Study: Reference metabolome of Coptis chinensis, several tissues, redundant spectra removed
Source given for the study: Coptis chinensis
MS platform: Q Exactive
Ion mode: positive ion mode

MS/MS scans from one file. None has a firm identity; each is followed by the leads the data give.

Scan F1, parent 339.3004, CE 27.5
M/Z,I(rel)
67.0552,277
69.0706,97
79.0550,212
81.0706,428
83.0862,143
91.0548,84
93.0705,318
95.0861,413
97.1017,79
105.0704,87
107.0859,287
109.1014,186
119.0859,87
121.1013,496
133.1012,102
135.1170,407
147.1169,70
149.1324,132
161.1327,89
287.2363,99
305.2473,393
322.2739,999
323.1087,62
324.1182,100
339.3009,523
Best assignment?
Tentative composition C20H39N2O2+. Confidence 0.89.
Assigned peaks: 339.3009 precursor; 322.2739 C20H36NO2+; 161.1327 C12H17+; 149.1324 C11H17+; 147.1169 C11H15+; 135.1170 C10H15+; 133.1012 C10H13+; 121.1013 C9H13+; 119.0859 C9H11+; 109.1014 C8H13+; 107.0859 C8H11+; 105.0704 C8H9+; 97.1017 C7H13+; 95.0861 C7H11+; 93.0705 C7H9+; 91.0548 C7H7+; 83.0862 C6H11+; 81.0706 C6H9+; 79.0550 C6H7+; 69.0706 C5H9+; 67.0552 C5H7+

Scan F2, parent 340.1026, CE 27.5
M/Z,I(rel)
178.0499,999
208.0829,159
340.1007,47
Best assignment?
Tentative composition C15H18NO8+. Confidence 0.63.
Possible structures for C15H17NO8 [M+H]+ (probability): O=C(OCC1OC(O)C(O)C(O)C1O)c1c[nH]c2cc(O)ccc12 20%; O=C(O)c1[nH]c2ccccc2c1OC1OC(CO)C(O)C(O)C1O 5%; other 75%
Assigned peaks: 340.1007 precursor; 178.0499 C9H8NO3+

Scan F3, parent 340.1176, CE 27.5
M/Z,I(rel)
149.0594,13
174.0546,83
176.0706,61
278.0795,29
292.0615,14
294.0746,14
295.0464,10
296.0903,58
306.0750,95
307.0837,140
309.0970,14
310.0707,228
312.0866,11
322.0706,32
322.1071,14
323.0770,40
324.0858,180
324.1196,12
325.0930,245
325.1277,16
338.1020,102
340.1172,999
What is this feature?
C19H18NO5+; most likely C19H17NO5 as [M+H]+. No structure assigned. Confidence 0.95.
Assigned peaks: 340.1172 precursor; 324.0858 C18H14NO5+; 322.1071 C19H16NO4+; 312.0866 C17H14NO5+; 310.0707 C17H12NO5+; 307.0837 C18H13NO4+•; 292.0615 C17H10NO4+; 176.0706 C10H10NO2+; 174.0546 C10H8NO2+; 149.0594 C9H9O2+

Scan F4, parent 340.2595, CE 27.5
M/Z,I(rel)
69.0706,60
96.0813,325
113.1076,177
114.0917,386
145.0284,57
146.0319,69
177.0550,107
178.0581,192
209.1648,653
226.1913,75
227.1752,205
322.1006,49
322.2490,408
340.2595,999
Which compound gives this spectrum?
[M+H]+ of C18H33N3O3, probably O=C1CCCCCNC(=O)CCCCCNC(=O)CCCCCN1. Likely class: Lactams. Confidence 0.74.
Possible structures for C18H33N3O3 [M+H]+ (probability): O=C1CCCCCNC(=O)CCCCCNC(=O)CCCCCN1 74%; other 26%
Assigned peaks: 340.2595 precursor; 322.2490 C18H32N3O2+; 227.1752 C12H23N2O2+; 226.1913 C12H24N3O+; 209.1648 C12H21N2O+; 177.0550 C10H9O3+; 145.0284 C9H5O2+; 114.0917 C6H12NO+; 113.1076 C6H13N2+; 96.0813 C6H10N+; 69.0706 C5H9+

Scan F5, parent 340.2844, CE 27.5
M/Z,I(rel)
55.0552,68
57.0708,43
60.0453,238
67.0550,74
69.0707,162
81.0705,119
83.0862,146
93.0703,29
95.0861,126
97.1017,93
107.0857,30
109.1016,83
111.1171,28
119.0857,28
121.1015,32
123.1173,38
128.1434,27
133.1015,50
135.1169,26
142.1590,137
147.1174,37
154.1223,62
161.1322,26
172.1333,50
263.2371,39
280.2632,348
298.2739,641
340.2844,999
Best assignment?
C20H38NO3+; most likely C20H37NO3 as [M+H]+. No structure assigned. Likely class: Fatty Acyls. Confidence 0.80.
Assigned peaks: 340.2844 precursor; 298.2739 C18H36NO2+; 280.2632 C18H34NO+; 263.2371 C18H31O+; 172.1333 C9H18NO2+; 161.1322 C12H17+; 154.1223 C9H16NO+; 147.1174 C11H15+; 142.1590 C9H20N+; 135.1169 C10H15+; 133.1015 C10H13+; 128.1434 C8H18N+; 123.1173 C9H15+; 121.1015 C9H13+; 119.0857 C9H11+; 111.1171 C8H15+; 109.1016 C8H13+; 107.0857 C8H11+; 97.1017 C7H13+; 95.0861 C7H11+; 93.0703 C7H9+; 83.0862 C6H11+; 81.0705 C6H9+; 69.0707 C5H9+; 67.0550 C5H7+; 60.0453 C2H6NO+; 57.0708 C4H9+; 55.0552 C4H7+

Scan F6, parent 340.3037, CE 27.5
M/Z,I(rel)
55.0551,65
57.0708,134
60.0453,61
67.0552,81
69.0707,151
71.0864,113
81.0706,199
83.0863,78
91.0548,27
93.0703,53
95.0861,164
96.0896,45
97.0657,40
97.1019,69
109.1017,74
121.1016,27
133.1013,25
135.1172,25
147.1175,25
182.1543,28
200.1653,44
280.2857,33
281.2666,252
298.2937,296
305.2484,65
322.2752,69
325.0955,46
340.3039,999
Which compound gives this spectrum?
Losses from the precursor: C2H2O to 298.2937. Fragments with one fitting formula: 135.1172 C10H15+, 133.1013 C10H13+, 121.1016 C9H13+, 109.1017 C8H13+, 97.1019 C7H13+, 95.0861 C7H11+, 93.0703 C7H9+, 91.0548 C7H7+, 81.0706 C6H9+.

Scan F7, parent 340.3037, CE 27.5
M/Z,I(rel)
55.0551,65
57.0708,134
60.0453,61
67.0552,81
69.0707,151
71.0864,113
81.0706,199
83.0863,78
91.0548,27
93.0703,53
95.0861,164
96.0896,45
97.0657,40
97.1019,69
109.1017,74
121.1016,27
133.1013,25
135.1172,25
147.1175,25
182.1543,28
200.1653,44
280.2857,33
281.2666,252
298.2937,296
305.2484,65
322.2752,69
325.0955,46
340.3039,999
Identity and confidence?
Losses from the precursor: C2H2O to 298.2937. Fragments with one fitting formula: 135.1172 C10H15+, 133.1013 C10H13+, 121.1016 C9H13+, 109.1017 C8H13+, 97.1019 C7H13+, 95.0861 C7H11+, 93.0703 C7H9+, 91.0548 C7H7+, 81.0706 C6H9+.

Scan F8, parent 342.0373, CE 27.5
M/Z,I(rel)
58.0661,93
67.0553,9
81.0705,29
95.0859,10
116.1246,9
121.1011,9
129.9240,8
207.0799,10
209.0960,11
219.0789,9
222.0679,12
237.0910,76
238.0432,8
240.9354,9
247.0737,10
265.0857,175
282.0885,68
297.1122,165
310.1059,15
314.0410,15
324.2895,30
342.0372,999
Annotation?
Fragments with one fitting formula: 121.1011 C9H13+, 95.0859 C7H11+, 81.0705 C6H9+.

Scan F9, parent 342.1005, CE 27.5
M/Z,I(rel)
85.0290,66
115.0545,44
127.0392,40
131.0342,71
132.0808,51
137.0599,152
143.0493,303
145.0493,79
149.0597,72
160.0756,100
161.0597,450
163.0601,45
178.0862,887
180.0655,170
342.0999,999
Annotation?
C15H20NO6S+; most likely C15H19NO6S as [M+H]+. No structure assigned. Confidence 0.81.
Assigned peaks: 342.0999 precursor; 180.0655 C9H10NO3+; 178.0862 C10H12NO2+; 163.0601 C6H11O5+; 161.0597 C10H9O2+; 160.0756 C10H10NO+; 149.0597 C9H9O2+; 145.0493 C6H9O4+; 143.0493 C10H7O+; 137.0599 C8H9O2+; 132.0808 C9H10N+; 131.0342 C5H7O4+; 127.0392 C6H7O3+; 115.0545 C9H7+; 85.0290 C4H5O2+

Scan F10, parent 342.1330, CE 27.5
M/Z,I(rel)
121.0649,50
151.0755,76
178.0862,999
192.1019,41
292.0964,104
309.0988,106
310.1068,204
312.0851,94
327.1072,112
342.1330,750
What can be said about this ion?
C19H20NO5+; most likely C19H19NO5 as [M+H]+. No structure assigned. Likely class: Protoberberine alkaloids and derivatives. Confidence 0.77.
Assigned peaks: 342.1330 precursor; 310.1068 C18H16NO4+; 309.0988 C18H15NO4+•; 292.0964 C18H14NO3+; 192.1019 C11H14NO2+; 178.0862 C10H12NO2+; 151.0755 C9H11O2+; 121.0649 C8H9O+

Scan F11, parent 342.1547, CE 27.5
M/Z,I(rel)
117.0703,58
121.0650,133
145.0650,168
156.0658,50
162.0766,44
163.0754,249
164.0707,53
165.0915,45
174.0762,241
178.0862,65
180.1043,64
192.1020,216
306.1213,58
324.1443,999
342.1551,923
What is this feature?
Tentatively CC1c2cc(O)c(O)cc2CCN1CC1(O)OCC(O)C(O)C1O or a related isomer (C16H23NO7, [M+H]+). Likely class: Tetrahydroisoquinolines. Confidence 0.52.
Possible structures for C16H23NO7 [M+H]+ (probability): CC1c2cc(O)c(O)cc2CCN1CC1(O)OCC(O)C(O)C1O 36%; other 64%
Assigned peaks: 342.1551 precursor; 324.1443 C16H22NO6+; 192.1020 C11H14NO2+; 178.0862 C10H12NO2+; 174.0762 C7H12NO4+; 165.0915 C10H13O2+; 164.0707 C9H10NO2+; 163.0754 C10H11O2+; 162.0766 C6H12NO4+; 156.0658 C7H10NO3+; 145.0650 C10H9O+; 121.0650 C8H9O+; 117.0703 C9H9+

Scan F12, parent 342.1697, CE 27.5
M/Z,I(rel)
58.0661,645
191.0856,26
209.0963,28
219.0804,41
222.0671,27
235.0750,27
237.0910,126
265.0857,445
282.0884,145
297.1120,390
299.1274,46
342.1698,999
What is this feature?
The ion is C20H24NO4+. Likely class: Aporphines. Confidence 1.00.
Possible structures for C20H23NO4 [M+H]+ (probability): Magnoflorine, COc1cc2c3c(c1[O-])-c1c(ccc(OC)c1O)CC3[N+](C)(C)CC2 30%; other 70%
Assigned peaks: 342.1698 precursor; 299.1274 C18H19O4+; 297.1120 C18H17O4+; 282.0884 C17H14O4+•; 265.0857 C17H13O3+; 237.0910 C16H13O2+; 209.0963 C15H13O+; 191.0856 C15H11+; 58.0661 C3H8N+

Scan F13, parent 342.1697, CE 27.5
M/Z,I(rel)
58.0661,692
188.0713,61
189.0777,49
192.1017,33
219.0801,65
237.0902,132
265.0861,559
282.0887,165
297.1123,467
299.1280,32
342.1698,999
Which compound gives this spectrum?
The ion is C20H24NO4+. Likely class: Aporphines. Confidence 1.00.
Possible structures for C20H23NO4 [M+H]+ (probability): Magnoflorine, COc1cc2c3c(c1[O-])-c1c(ccc(OC)c1O)CC3[N+](C)(C)CC2 30%; other 70%
Assigned peaks: 342.1698 precursor; 299.1280 C18H19O4+; 297.1123 C18H17O4+; 282.0887 C17H14O4+•; 265.0861 C17H13O3+; 237.0902 C16H13O2+; 192.1017 C11H14NO2+; 188.0713 C11H10NO2+; 58.0661 C3H8N+

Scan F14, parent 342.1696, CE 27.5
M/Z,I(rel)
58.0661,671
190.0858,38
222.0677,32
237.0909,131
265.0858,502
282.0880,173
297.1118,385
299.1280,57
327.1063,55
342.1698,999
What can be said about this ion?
The ion is C20H24NO4+. Likely class: Aporphines. Confidence 1.00.
Possible structures for C20H23NO4 [M+H]+ (probability): Magnoflorine, COc1cc2c3c(c1[O-])-c1c(ccc(OC)c1O)CC3[N+](C)(C)CC2 30%; other 70%
Assigned peaks: 342.1698 precursor; 299.1280 C18H19O4+; 297.1118 C18H17O4+; 282.0880 C17H14O4+•; 265.0858 C17H13O3+; 237.0909 C16H13O2+; 190.0858 C11H12NO2+; 58.0661 C3H8N+

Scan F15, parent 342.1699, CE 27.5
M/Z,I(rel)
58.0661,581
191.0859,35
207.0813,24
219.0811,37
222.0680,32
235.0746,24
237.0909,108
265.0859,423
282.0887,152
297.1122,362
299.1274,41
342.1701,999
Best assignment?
The ion is C20H24NO4+. Likely class: Aporphines. Confidence 1.00.
Possible structures for C20H23NO4 [M+H]+ (probability): Magnoflorine, COc1cc2c3c(c1[O-])-c1c(ccc(OC)c1O)CC3[N+](C)(C)CC2 30%; other 70%
Assigned peaks: 342.1701 precursor; 299.1274 C18H19O4+; 297.1122 C18H17O4+; 282.0887 C17H14O4+•; 265.0859 C17H13O3+; 237.0909 C16H13O2+; 207.0813 C15H11O+; 191.0859 C15H11+; 58.0661 C3H8N+
